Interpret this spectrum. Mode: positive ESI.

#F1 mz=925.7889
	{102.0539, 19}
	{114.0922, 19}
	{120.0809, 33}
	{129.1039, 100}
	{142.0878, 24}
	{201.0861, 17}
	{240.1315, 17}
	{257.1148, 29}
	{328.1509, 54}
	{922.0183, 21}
Low-mass fragments fit 142.0878 C7H12NO2+, 129.1039 C6H13N2O+, 102.0539 C4H8NO2+. Eluted at 280 s.

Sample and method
Instrument: maXis
Method: RPLC positive mode, maXis impact HD
Run type: blank
Study: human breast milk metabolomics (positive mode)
